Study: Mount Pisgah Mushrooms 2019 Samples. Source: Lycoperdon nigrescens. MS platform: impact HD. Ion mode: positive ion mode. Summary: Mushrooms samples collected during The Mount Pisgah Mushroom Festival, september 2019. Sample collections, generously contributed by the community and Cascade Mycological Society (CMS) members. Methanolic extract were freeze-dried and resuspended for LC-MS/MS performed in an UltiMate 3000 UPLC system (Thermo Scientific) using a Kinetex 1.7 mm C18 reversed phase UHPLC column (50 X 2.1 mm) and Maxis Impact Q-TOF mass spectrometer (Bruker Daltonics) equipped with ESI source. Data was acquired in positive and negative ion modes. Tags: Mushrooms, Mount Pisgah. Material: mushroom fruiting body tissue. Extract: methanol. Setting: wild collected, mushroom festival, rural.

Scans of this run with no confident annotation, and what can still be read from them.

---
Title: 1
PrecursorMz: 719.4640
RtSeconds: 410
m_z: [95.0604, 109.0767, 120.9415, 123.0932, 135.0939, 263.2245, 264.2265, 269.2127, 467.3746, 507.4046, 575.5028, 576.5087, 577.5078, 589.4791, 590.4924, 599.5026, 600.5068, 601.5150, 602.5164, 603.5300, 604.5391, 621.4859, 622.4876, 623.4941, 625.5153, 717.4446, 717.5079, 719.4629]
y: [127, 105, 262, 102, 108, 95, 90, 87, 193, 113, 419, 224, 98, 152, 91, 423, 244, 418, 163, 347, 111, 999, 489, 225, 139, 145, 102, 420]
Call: Composition C39H69NaO8P+; not identified further. A better scan would help confirm this.

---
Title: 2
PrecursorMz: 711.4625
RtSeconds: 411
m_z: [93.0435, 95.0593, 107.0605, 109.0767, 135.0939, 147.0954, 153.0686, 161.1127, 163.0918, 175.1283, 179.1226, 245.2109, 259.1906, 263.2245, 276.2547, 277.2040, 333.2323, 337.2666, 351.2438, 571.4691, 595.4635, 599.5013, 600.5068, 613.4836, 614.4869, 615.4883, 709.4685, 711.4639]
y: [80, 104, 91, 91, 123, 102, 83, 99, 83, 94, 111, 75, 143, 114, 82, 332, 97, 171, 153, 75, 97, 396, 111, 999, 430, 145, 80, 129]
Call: Precursor loses H3PO4 to 613.4836. Small ions: 109.0767 C6H9N2+, 107.0605 C6H7N2+. No confident formula. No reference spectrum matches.

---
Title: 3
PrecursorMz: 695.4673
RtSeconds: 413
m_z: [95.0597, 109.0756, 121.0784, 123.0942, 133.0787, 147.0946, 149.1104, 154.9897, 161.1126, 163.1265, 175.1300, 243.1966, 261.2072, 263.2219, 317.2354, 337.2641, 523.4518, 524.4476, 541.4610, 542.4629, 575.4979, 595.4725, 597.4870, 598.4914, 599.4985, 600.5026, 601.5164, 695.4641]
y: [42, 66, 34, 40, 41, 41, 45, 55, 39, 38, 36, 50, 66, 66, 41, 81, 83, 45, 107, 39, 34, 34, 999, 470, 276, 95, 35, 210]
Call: Ion formula probably C39H68O8P+.
Annotated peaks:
154.9897 C6H4O3P+
243.1966 C14H27O3+
261.2072 C14H29O4+
263.2219 C14H31O4+
523.4518 C36H59O2+ (loss of C3H9O6P)
541.4610 C36H61O3+ (loss of C3H7O5P)
597.4870 C39H65O4+ (loss of H3PO4)
695.4641 C39H68O8P+ precursor

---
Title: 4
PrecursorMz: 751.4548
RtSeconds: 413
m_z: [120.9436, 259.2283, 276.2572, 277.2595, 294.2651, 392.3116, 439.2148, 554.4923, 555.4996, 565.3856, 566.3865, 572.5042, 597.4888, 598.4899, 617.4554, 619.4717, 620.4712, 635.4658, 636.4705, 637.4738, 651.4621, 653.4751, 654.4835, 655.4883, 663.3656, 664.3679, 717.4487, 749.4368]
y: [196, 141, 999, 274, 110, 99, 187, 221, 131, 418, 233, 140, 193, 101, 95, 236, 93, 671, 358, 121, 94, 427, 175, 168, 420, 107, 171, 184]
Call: Ion formula probably C39H69NaO10P+. This ion alone may not settle the call.
Annotated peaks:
555.4996 C34H67O5+ (loss of C5H2NaO5P)
598.4899 C37H67NaO4+•
617.4554 C34H66O7P+ (loss of C5H3NaO3)
653.4751 C39H66NaO6+ (loss of H3PO4)
654.4835 C39H67NaO6+•
655.4883 C39H68NaO6+ (loss of HO4P)
663.3656 C34H57NaO9P+ (loss of C5H12O)

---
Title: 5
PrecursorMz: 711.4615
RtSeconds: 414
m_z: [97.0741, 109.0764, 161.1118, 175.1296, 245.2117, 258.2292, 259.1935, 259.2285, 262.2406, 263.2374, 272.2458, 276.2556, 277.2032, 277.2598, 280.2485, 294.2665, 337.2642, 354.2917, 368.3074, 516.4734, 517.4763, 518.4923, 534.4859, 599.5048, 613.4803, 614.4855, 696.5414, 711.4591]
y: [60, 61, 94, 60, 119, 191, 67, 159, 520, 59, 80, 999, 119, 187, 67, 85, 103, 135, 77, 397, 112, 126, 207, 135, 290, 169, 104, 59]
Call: Precursor loses H3PO4 to 613.4803. Small ions: 109.0764 C6H9N2+. No confident formula. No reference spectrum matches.

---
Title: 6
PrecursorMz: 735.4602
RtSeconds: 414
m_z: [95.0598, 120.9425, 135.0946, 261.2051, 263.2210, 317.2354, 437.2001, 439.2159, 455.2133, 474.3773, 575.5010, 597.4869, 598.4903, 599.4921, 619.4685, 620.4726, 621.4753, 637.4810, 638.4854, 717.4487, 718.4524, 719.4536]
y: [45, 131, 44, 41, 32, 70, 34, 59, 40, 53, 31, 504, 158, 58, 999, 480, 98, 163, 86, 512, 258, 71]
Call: Ion formula probably C39H69NaO9P+. A better scan would help confirm this.

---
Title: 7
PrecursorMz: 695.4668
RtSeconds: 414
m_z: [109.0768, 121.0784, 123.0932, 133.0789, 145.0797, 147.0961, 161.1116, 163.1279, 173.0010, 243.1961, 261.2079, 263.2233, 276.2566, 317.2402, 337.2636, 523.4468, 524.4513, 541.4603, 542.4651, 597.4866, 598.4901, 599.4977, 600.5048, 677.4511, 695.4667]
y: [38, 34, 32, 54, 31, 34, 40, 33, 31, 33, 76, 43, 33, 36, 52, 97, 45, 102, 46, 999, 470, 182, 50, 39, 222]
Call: Ion formula probably C39H68O8P+.
Annotated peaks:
541.4603 C36H61O3+ (loss of C3H7O5P)
597.4866 C39H65O4+ (loss of H3PO4)
695.4667 C39H68O8P+ precursor

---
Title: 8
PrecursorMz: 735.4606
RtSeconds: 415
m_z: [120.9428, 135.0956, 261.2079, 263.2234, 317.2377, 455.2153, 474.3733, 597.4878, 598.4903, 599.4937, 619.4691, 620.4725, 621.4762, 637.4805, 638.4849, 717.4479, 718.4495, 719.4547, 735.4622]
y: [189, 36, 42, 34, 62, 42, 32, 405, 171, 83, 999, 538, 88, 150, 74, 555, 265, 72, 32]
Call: Ion formula probably C39H69NaO9P+. A better scan would help confirm this.

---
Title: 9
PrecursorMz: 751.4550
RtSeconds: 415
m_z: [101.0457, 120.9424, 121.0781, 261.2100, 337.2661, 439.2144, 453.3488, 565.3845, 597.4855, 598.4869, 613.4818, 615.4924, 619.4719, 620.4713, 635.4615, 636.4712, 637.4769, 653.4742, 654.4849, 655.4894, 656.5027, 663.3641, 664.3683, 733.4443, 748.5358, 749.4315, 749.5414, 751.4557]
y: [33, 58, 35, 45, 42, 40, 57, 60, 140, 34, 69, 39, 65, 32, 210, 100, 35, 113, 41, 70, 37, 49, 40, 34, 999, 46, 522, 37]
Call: Ion formula probably C39H69NaO10P+. This ion alone may not settle the call. Much of the strong signal is not assigned to this ion.

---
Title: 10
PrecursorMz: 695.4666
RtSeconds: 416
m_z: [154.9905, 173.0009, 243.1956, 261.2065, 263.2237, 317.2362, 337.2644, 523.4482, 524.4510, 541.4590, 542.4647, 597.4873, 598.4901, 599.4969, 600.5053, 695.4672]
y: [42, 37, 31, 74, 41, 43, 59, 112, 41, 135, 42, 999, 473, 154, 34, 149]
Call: Ion formula probably C39H68O8P+.
Annotated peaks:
261.2065 C14H29O4+
541.4590 C36H61O3+ (loss of C3H7O5P)
597.4873 C39H65O4+ (loss of H3PO4)
695.4672 C39H68O8P+ precursor

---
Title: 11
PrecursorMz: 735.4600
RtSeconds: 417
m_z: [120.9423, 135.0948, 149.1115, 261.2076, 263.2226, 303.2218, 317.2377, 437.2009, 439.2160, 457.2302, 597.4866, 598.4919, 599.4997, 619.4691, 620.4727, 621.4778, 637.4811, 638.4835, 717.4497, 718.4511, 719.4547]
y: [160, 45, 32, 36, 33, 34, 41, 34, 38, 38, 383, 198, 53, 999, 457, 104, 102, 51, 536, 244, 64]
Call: Ion formula probably C39H69NaO9P+. A better scan would help confirm this.

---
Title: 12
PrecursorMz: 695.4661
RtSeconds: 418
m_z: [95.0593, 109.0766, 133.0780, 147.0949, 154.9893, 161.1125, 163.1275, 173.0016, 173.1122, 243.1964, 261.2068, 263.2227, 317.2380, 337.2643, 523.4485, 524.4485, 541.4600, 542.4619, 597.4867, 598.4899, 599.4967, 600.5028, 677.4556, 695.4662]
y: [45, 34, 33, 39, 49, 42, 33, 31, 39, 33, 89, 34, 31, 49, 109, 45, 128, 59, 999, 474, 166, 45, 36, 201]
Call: Ion formula probably C39H68O8P+.
Annotated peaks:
154.9893 C6H4O3P+
261.2068 C14H29O4+
541.4600 C36H61O3+ (loss of C3H7O5P)
597.4867 C39H65O4+ (loss of H3PO4)
695.4662 C39H68O8P+ precursor

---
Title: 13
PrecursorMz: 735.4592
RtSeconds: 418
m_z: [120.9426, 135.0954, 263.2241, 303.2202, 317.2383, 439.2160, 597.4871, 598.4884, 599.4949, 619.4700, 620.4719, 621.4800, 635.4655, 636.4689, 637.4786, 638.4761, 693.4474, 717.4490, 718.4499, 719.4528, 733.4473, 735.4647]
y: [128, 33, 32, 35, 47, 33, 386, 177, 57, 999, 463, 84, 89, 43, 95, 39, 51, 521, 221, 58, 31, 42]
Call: Ion formula probably C39H69NaO9P+. A better scan would help confirm this.

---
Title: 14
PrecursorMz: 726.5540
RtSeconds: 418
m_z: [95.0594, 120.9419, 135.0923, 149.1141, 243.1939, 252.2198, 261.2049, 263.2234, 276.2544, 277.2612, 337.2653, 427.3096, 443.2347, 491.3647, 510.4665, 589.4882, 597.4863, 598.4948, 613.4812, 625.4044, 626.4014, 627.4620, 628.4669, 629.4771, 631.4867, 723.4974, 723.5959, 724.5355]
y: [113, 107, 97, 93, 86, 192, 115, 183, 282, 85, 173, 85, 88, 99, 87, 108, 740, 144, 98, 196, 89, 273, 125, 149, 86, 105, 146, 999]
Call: Ion formula probably C41H76NO9+. A better scan would help confirm this.
Annotated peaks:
261.2049 C14H29O4+
263.2234 C17H29NO+•
276.2544 C15H34NO3+
597.4863 C39H65O4+ (loss of C2H11NO5)
598.4948 C39H66O4+•
613.4812 C39H65O5+ (loss of C2H11NO4)
627.4620 C39H63O6+ (loss of C2H13NO3)
629.4771 C39H65O6+ (loss of C2H11NO3)

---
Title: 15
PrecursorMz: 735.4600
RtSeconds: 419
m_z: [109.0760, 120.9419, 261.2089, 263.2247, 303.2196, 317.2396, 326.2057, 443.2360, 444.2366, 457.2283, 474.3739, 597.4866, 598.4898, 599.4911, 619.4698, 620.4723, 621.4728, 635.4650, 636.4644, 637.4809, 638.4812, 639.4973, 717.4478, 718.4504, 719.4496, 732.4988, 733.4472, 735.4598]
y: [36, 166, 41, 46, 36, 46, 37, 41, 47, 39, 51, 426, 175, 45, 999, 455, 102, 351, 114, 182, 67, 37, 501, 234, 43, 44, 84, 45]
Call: Ion formula probably C39H69NaO9P+. A better scan would help confirm this.

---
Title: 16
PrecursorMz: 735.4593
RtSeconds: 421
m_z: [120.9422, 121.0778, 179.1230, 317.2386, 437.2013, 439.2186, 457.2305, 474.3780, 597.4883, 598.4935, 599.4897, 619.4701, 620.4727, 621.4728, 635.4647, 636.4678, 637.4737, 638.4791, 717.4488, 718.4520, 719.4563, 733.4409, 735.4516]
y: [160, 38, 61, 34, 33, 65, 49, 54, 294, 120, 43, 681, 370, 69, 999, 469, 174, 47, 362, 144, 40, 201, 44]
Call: Ion formula probably C39H69NaO9P+. A better scan would help confirm this.

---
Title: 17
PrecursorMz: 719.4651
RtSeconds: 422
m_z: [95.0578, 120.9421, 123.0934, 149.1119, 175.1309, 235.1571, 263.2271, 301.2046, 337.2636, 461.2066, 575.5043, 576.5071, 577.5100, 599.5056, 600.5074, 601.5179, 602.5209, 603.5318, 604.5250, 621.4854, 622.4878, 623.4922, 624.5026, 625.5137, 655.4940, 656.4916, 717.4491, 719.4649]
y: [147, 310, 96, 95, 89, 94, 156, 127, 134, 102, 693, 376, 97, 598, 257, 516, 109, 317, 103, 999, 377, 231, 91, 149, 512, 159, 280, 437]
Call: Ion formula probably C39H69NaO8P+. A better scan would help confirm this.

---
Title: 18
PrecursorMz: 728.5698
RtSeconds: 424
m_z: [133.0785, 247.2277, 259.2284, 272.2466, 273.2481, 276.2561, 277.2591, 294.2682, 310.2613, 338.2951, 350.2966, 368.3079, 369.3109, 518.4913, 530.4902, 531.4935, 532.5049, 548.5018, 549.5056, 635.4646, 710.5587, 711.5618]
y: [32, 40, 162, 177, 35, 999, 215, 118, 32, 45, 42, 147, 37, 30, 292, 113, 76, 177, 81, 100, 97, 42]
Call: Ion formula probably C41H78NO9+. A better scan would help confirm this. Much of the strong signal is not assigned to this ion.

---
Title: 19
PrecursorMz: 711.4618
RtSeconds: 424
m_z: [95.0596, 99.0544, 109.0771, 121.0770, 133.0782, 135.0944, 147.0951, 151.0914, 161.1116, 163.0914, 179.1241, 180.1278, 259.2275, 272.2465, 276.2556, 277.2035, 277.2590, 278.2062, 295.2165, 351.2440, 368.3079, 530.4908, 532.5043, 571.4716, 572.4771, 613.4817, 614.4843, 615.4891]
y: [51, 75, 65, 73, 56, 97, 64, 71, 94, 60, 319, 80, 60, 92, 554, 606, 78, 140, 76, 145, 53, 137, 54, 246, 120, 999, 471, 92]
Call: Precursor loses H3PO4 to 613.4817. Small ions: 99.0544 C4H7N2O+, 95.0596 C5H7N2+. No confident formula. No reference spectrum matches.
